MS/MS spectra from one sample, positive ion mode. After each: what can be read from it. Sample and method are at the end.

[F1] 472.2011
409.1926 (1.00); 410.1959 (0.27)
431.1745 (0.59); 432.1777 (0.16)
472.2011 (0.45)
No confident formula. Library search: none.

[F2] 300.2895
62.0602 (1.00) <C2H8NO+>; 283.2634 (0.13) <C18H35O2+ (NH3 lost)>
300.2896 (0.79) <C18H38NO2+ (precursor)>
[M+H]+ of C18H37NO2: Palmitoylethanolamide, CCCCCCCCCCCCCCCC(=O)NCCO, or an isomer much like it. Likely class: Organonitrogen compounds.
Chance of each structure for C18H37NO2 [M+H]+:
Palmitoylethanolamide, CCCCCCCCCCCCCCCC(=O)NCCO: 90%
something else: 10%

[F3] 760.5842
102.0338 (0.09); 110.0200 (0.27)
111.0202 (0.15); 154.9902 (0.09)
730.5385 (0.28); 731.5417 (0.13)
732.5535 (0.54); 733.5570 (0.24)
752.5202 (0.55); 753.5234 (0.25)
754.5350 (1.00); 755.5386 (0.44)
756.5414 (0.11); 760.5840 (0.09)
The ion is C42H83NO8P+. This scan alone may not settle the call. Some main peaks are unassigned, so the spectrum may be mixed.

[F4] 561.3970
341.2661 (0.76) <C18H38NaO4+>; 342.2693 (0.14)
385.2922 (0.70) <C20H42NaO5+>; 386.2954 (0.14)
395.2191 (0.50); 396.2223 (0.12)
473.3446 (1.00) <C24H50NaO7+ (C4H8O2 lost)>; 474.3478 (0.26)
475.3509 (0.06); 517.3709 (0.91) <C26H54NaO8+ (C2H4O lost)>
518.3741 (0.28); 561.3970 (0.86) <C28H58NaO9+ (precursor)>
Tentatively Octaethylene glycol monododecyl ether, CCCCCCCCCCCCOCCOCCOCCOCCOCCOCCOCCOCCO or a related isomer (C28H58O9, [M+Na]+). Likely class: Organooxygen compounds.
Chance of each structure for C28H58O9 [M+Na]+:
Octaethylene glycol monododecyl ether, CCCCCCCCCCCCOCCOCCOCCOCCOCCOCCOCCOCCO: 55%
something else: 45%

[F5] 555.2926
57.0701 (0.11) <C4H9+>; 71.0856 (0.11) <C5H11+>
81.0699 (0.06) <C6H9+>; 85.1011 (0.07) <C6H13+>
95.0855 (0.09) <C7H11+>; 98.9842 (0.21) <H4O4P+>
155.0104 (0.70) <C3H8O5P+>; 239.2366 (0.09) <C16H31O+>
313.2734 (1.00) <C19H37O3+>; 317.0630 (0.09) <C9H18O10P+>
393.2399 (0.14) <C19H38O6P+>; 401.2898 (0.08) <C22H41O6+>
537.2822 (0.34) <C25H46O10P+ (H2O lost)>; 555.2917 (0.24) <C25H48O11P+ (precursor)>
Probably LPI 16:0, C25H49O12P, as [M+H-H2O]+.

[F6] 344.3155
88.0757 (0.40) <C4H10NO+>; 106.0863 (1.00) <C4H12NO2+>
344.3154 (0.71) <C20H42NO3+ (precursor)>
The ion is C20H42NO3+. Likely class: Fatty Acyls.

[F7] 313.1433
91.0543 (1.00) <C7H7+>; 149.0234 (0.46) <C8H5O3+>
[M+H]+ of C19H20O4; probably Benzyl butyl phthalate, CCCCOC(=O)c1ccccc1C(=O)OCc1ccccc1 or a near isomer. Likely class: Benzene and substituted derivatives.
Chance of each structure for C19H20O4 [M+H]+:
Benzyl butyl phthalate, CCCCOC(=O)c1ccccc1C(=O)OCc1ccccc1: 86%
something else: 14%

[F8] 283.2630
57.0701 (0.91) <C4H9+>; 71.0856 (0.82) <C5H11+>
247.2421 (1.00) <C18H31+ (2 H2O lost)>
Ion C18H35O2+, likely [M+H]+ of C18H34O2; structure open.

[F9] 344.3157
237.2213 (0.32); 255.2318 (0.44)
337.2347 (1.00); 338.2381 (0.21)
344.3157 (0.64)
The ion is C20H42NO3+. This scan alone may not settle the call. Some main peaks are unassigned, so the spectrum may be mixed.

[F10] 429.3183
385.2922 (0.67) <C20H42NaO5+ (C2H4O lost)>; 386.2954 (0.14)
429.3183 (1.00) <C22H46NaO6+ (precursor)>
Best ion formula, uncertain: C22H46NaO6+.
Chance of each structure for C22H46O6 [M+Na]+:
Laureth-5, CCCCCCCCCCCCOCCOCCOCCOCCOCCO: 12%
something else: 88%

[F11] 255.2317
57.0701 (0.60) <C4H9+>; 69.0700 (0.61) <C5H9+>
219.2108 (1.00) <C16H27+ (2 H2O lost)>; 237.2213 (0.61) <C16H29O+ (H2O lost)>
Ion C16H31O2+, likely [M+H]+ of C16H30O2; structure open.

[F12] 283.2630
247.2421 (1.00) <C18H31+ (2 H2O lost)>; 265.2527 (0.90) <C18H33O+ (H2O lost)>
The ion is C18H35O2+. This scan alone may not settle the call.

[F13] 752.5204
102.0340 (0.53) <C7H4N+>; 110.0202 (1.00)
111.0203 (0.58); 111.0392 (0.18)
112.0180 (0.22); 139.9881 (0.18)
154.9904 (0.34); 368.2586 (0.49) <C24H34NO2+>
369.2618 (0.13); 730.5389 (0.77)
731.5420 (0.34); 732.5526 (0.35)
733.5570 (0.14); 752.5204 (0.41) <C40H76NNaO8P+ (precursor)>
A weak lead: PC 32:2, C40H76NO8P, [M+Na]+. This scan alone may not settle the call.

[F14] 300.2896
62.0602 (1.00) <C2H8NO+>; 283.2632 (0.13) <C18H35O2+ (NH3 lost)>
300.2895 (0.73) <C18H38NO2+ (precursor)>
[M+H]+ of C18H37NO2: Palmitoylethanolamide, CCCCCCCCCCCCCCCC(=O)NCCO, or an isomer much like it. Likely class: Organonitrogen compounds.
Chance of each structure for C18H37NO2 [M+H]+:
Palmitoylethanolamide, CCCCCCCCCCCCCCCC(=O)NCCO: 90%
something else: 10%

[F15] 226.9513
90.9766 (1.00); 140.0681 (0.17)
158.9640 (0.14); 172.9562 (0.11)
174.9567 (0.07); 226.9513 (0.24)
Likely inorganic or metal-containing ion.

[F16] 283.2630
247.2420 (1.00) <C18H31+ (2 H2O lost)>; 265.2527 (0.81) <C18H33O+ (H2O lost)>
The ion is C18H35O2+. This scan alone may not settle the call.

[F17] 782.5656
255.2318 (0.07) <C16H31O2+>; 350.1775 (0.08)
352.1778 (0.05); 730.5384 (0.26) <C40H77NO8P+ (C2H5Na lost)>
731.5416 (0.11); 732.5536 (0.50)
733.5570 (0.22); 734.5599 (0.06)
752.5203 (0.53) <C40H76NNaO8P+ (C2H6 lost)>; 753.5235 (0.24)
754.5350 (1.00) <C40H78NNaO8P+ (C2H4 lost)>; 755.5386 (0.43)
756.5414 (0.11); 782.5660 (0.16) <C42H82NNaO8P+ (precursor)>
Probably PC 34:1, C42H82NO8P, as [M+Na]+. This scan alone may not settle the call.

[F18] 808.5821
237.2212 (0.05) <C16H29O+>; 255.2318 (0.07) <C16H31O2+>
350.1775 (0.08); 352.1778 (0.05)
752.5203 (0.53) <C40H76NNaO8P+ (C4H8 lost)>; 753.5235 (0.24)
754.5350 (1.00) <C40H78NNaO8P+ (C4H6 lost)>; 755.5386 (0.43)
756.5414 (0.11); 780.5508 (0.09) <C42H80NNaO8P+ (C2H4 lost)>
782.5660 (0.16) <C42H82NNaO8P+ (C2H2 lost)>; 783.5696 (0.07)
808.5822 (0.07) <C44H84NNaO8P+ (precursor)>
Best ion formula, uncertain: C44H84NNaO8P+. Likely class: Glycerophospholipids. This scan alone may not settle the call.

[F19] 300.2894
270.2793 (0.12) <C17H36NO+ (CH2O lost)>; 282.2792 (0.10) <C18H36NO+ (H2O lost)>
300.2896 (1.00) <C18H38NO2+ (precursor)>
Tentatively Palmitoylethanolamide, CCCCCCCCCCCCCCCC(=O)NCCO or a related isomer (C18H37NO2, [M+H]+). This scan alone may not settle the call.
Chance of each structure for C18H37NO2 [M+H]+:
Palmitoylethanolamide, CCCCCCCCCCCCCCCC(=O)NCCO: 35%
3-butyl-N-(2-hydroxyethyl)-2,2-dimethyldecanamide, CCCCCCCC(CCCC)C(C)(C)C(=O)NCCO: 6%
something else: 59%

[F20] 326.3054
62.0603 (1.00) <C2H8NO+>; 309.2789 (0.10) <C20H37O2+ (NH3 lost)>
326.3058 (0.79) <C20H40NO2+ (precursor)>
A weak lead: NAE 18:1, C20H39NO2, [M+H]+.

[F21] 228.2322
88.0757 (0.07) <C4H10NO+>; 102.0913 (0.04) <C5H12NO+>
228.2322 (1.00) <C14H30NO+ (precursor)>
[M+H]+ of C14H29NO; probably Tetradecanamide, CCCCCCCCCCCCCC(N)=O or a near isomer. Likely class: Fatty Acyls.
Chance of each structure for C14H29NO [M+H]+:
Tetradecanamide, CCCCCCCCCCCCCC(N)=O: 78%
something else: 22%

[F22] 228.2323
88.0757 (0.07) <C4H10NO+>; 102.0914 (0.04) <C5H12NO+>
228.2324 (1.00) <C14H30NO+ (precursor)>
[M+H]+ of C14H29NO; probably Tetradecanamide, CCCCCCCCCCCCCC(N)=O or a near isomer. Likely class: Fatty Acyls.
Chance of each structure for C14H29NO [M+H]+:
Tetradecanamide, CCCCCCCCCCCCCC(N)=O: 78%
something else: 22%

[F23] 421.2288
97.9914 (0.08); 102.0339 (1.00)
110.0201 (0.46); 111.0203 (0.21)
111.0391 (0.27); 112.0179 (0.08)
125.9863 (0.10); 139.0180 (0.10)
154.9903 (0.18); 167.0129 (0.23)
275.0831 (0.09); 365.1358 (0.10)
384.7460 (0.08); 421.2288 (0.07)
The ion is C27H34O2P+. This scan alone may not settle the call. Some main peaks are unassigned, so the spectrum may be mixed.

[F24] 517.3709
385.2922 (0.67) <C20H42NaO5+>; 386.2954 (0.14)
395.2191 (0.49); 396.2223 (0.11)
429.3183 (1.00) <C22H46NaO6+ (C4H8O2 lost)>; 430.3217 (0.24)
473.3446 (0.96) <C24H50NaO7+ (C2H4O lost)>; 474.3478 (0.25)
475.3509 (0.06); 517.3709 (0.88) <C26H54NaO8+ (precursor)>
Tentatively Dodecylheptaglycol, CCCCCCCCCCCCOCCOCCOCCOCCOCCOCCOCCO or a related isomer (C26H54O8, [M+Na]+). Likely class: Organooxygen compounds.
Chance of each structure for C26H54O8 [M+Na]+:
Dodecylheptaglycol, CCCCCCCCCCCCOCCOCCOCCOCCOCCOCCOCCO: 56%
something else: 44%

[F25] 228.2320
88.0756 (0.07) <C4H10NO+>; 102.0913 (0.04) <C5H12NO+>
228.2321 (1.00) <C14H30NO+ (precursor)>
[M+H]+ of C14H29NO; probably Tetradecanamide, CCCCCCCCCCCCCC(N)=O or a near isomer. Likely class: Fatty Acyls.
Chance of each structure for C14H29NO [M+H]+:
Tetradecanamide, CCCCCCCCCCCCCC(N)=O: 78%
something else: 22%

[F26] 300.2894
62.0602 (0.13) <C2H8NO+>; 270.2792 (0.12) <C17H36NO+ (CH2O lost)>
282.2792 (0.11) <C18H36NO+ (H2O lost)>; 300.2895 (1.00) <C18H38NO2+ (precursor)>
Tentatively Palmitoylethanolamide, CCCCCCCCCCCCCCCC(=O)NCCO or a related isomer (C18H37NO2, [M+H]+).
Chance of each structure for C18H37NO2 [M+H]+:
Palmitoylethanolamide, CCCCCCCCCCCCCCCC(=O)NCCO: 38%
3-butyl-N-(2-hydroxyethyl)-2,2-dimethyldecanamide, CCCCCCCC(CCCC)C(C)(C)C(=O)NCCO: 7%
something else: 55%

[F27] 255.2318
237.2213 (0.68) <C16H29O+ (H2O lost)>; 238.2246 (0.12)
255.2318 (1.00) <C16H31O2+ (precursor)>
The ion is C16H31O2+.

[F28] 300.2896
62.0602 (1.00) <C2H8NO+>; 283.2629 (0.13) <C18H35O2+ (NH3 lost)>
300.2895 (0.77) <C18H38NO2+ (precursor)>
[M+H]+ of C18H37NO2: Palmitoylethanolamide, CCCCCCCCCCCCCCCC(=O)NCCO, or an isomer much like it. Likely class: Organonitrogen compounds.
Chance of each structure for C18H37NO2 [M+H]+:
Palmitoylethanolamide, CCCCCCCCCCCCCCCC(=O)NCCO: 90%
something else: 10%

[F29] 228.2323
88.0757 (0.07) <C4H10NO+>; 102.0914 (0.04) <C5H12NO+>
228.2324 (1.00) <C14H30NO+ (precursor)>
[M+H]+ of C14H29NO; probably Tetradecanamide, CCCCCCCCCCCCCC(N)=O or a near isomer. Likely class: Fatty Acyls.
Chance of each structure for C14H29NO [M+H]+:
Tetradecanamide, CCCCCCCCCCCCCC(N)=O: 78%
something else: 22%
